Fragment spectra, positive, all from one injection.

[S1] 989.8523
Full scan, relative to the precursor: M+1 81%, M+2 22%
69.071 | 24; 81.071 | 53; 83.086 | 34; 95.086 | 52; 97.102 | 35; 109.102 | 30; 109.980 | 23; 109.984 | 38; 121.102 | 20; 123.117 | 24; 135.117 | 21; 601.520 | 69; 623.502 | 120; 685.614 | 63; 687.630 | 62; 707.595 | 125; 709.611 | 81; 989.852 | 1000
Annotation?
The ion is C63H114NaO6+. Eluted at 23.3 min. Energy setting: 27.5.
Peak formulas, by exact mass: 989.852 C63H114NaO6+ precursor | 709.611 C45H82NaO4+ | 109.102 C8H13+ | 97.102 C7H13+ | 95.086 C7H11+ | 83.086 C6H11+ | 81.071 C6H9+ | 69.071 C5H9+

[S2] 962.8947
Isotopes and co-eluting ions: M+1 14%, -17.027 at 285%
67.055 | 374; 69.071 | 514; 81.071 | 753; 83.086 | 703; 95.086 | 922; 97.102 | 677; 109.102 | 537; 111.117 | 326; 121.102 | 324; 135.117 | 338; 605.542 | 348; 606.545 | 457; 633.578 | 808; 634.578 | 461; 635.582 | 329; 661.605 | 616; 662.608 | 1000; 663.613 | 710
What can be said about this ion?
Small ions: 111.117 C8H15+, 109.102 C8H13+, 97.102 C7H13+, 95.086 C7H11+, 83.086 C6H11+, 81.071 C6H9+, 69.071 C5H9+, 67.055 C5H7+. Eluted at 23.3 min. Energy setting: 27.5.

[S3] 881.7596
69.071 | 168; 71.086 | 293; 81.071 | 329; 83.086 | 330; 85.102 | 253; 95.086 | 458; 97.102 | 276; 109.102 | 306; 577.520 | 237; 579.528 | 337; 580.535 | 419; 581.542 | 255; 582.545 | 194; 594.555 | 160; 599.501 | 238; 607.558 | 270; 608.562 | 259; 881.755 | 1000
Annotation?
Small ions: 109.102 C8H13+, 97.102 C7H13+, 95.086 C7H11+, 85.102 C6H13+, 83.086 C6H11+, 81.071 C6H9+, 71.086 C5H11+, 69.071 C5H9+. The spectrum may be mixed. Eluted at 23.3 min. Energy setting: 27.5.

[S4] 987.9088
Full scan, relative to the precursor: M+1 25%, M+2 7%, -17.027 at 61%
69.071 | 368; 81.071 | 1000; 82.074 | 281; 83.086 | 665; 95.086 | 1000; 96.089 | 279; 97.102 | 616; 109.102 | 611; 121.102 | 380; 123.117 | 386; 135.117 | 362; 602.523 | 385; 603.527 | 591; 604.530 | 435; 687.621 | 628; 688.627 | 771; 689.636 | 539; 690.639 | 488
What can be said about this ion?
Best ion formula, uncertain: C62H119N2O6+. Another ion of the same compound would help confirm this. Eluted at 23.4 min. Energy setting: 27.5.
Peak formulas, by exact mass: 689.636 C44H83NO4+• | 688.627 C44H82NO4+ | 687.621 C44H81NO4+• | 603.527 C38H69NO4+• | 109.102 C8H13+ | 97.102 C7H13+ | 95.086 C7H11+ | 83.086 C6H11+ | 81.071 C6H9+ | 69.071 C5H9+

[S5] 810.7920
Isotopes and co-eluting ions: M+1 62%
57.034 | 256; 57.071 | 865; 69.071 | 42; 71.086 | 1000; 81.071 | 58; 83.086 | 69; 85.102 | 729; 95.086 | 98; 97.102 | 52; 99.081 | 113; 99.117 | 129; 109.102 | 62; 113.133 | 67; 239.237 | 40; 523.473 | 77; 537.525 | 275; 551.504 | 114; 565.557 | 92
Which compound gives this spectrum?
Ion C51H104NO5+, likely [M+NH4]+ of C51H100O5; structure open. Eluted at 23.5 min. Energy setting: 27.5.
Peak formulas, by exact mass: 565.557 C37H73O3+ | 537.525 C35H69O3+ | 239.237 C16H31O+ | 113.133 C8H17+ | 109.102 C8H13+ | 99.117 C7H15+ | 99.081 C6H11O+ | 97.102 C7H13+ | 95.086 C7H11+ | 85.102 C6H13+ | 83.086 C6H11+ | 81.071 C6H9+ | 71.086 C5H11+ | 69.071 C5H9+ | 57.071 C4H9+ | 57.034 C3H5O+

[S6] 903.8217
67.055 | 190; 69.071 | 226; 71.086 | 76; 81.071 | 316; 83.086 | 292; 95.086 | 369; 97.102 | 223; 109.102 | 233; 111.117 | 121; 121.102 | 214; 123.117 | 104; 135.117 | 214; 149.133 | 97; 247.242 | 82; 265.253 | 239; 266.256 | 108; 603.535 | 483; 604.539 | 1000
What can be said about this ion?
The ion is C57H108NO6+. What was isolated is the M+1 isotope of that ion. Eluted at 23.6 min. Energy setting: 27.5.

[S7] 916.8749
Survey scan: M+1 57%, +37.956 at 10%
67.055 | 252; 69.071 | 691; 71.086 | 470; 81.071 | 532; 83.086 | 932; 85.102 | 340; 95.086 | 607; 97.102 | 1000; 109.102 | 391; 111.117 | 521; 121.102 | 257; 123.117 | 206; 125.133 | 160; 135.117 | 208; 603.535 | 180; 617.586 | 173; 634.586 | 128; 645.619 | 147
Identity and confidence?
Small ions: 125.133 C9H17+, 111.117 C8H15+, 109.102 C8H13+, 97.102 C7H13+, 95.086 C7H11+, 85.102 C6H13+, 83.086 C6H11+, 81.071 C6H9+, 71.086 C5H11+, 69.071 C5H9+, 67.055 C5H7+. Eluted at 23.7 min. Energy setting: 27.5.

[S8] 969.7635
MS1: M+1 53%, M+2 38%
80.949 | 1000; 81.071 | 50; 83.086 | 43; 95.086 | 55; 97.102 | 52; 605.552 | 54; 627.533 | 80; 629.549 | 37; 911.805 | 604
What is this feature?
Small ions: 97.102 C7H13+, 95.086 C7H11+, 81.071 C6H9+. Eluted at 23.8 min. Energy setting: 27.5.

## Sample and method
Species: Homo sapiens
MS platform: Thermo Q Exactive Orbitrap
Extract: hexane phase (neutral lipids)
Material: adipose tissue
Clinical group: healthy
This injection: extraction phase: HEX; chromatography: Reversed phase; Thermo Accucore C18 (150 x 2.1mm,2.6um)
Title: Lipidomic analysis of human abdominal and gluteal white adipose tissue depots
